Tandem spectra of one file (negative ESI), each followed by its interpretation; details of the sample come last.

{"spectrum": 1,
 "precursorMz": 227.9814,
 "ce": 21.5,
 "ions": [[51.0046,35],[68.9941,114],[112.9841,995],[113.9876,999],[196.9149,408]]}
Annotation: Reads as inorganic or metal-containing ion. Confidence 0.80. It comes off at 1722 s.

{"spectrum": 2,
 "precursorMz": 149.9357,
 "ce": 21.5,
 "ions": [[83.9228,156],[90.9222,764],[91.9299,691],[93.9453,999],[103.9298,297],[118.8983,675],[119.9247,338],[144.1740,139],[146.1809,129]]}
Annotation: Reads as inorganic or metal-containing ion. Confidence 0.80. It comes off at 1723 s.

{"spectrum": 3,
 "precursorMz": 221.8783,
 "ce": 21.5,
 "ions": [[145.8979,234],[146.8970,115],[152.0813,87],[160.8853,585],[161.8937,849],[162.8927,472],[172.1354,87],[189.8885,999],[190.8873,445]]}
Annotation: Reads as inorganic or metal-containing ion. Confidence 0.80. It comes off at 1724 s.

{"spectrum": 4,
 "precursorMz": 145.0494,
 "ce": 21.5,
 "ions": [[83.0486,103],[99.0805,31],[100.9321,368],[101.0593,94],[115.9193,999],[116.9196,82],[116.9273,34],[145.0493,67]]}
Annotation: Reads as inorganic or metal-containing ion. Confidence 0.80. The spectrum may be mixed. It comes off at 1725 s.

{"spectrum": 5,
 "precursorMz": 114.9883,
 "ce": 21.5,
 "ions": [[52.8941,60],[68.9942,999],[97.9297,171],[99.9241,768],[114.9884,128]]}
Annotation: Reads as inorganic or metal-containing ion. This scan alone may not settle the call. Confidence 0.78. The spectrum may be mixed. It comes off at 1725 s.

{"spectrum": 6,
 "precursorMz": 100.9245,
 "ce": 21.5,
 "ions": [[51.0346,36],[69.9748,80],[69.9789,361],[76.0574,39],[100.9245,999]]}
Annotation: Reads as inorganic or metal-containing ion. Confidence 0.65. The spectrum may be mixed. It comes off at 1725 s.

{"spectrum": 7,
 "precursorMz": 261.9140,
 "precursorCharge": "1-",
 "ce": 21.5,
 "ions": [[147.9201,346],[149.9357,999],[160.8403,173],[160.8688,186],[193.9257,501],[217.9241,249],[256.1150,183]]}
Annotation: Reads as inorganic or metal-containing ion. Confidence 0.80. It comes off at 1725 s.

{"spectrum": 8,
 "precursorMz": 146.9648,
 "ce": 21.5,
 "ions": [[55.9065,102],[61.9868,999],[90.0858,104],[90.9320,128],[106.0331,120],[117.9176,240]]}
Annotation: Reads as inorganic or metal-containing ion. This scan alone may not settle the call. Confidence 0.78. It comes off at 1726 s.

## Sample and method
Source: Solanum lycopersicum
MS platform: Thermo Q Exactive Plus Orbitrap
Material: roots
Strain: Moneymaker
Extract: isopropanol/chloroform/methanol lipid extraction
Treatment: hypoxia (48 h waterlogging)
Method: C30 reversed phase, negative mode
This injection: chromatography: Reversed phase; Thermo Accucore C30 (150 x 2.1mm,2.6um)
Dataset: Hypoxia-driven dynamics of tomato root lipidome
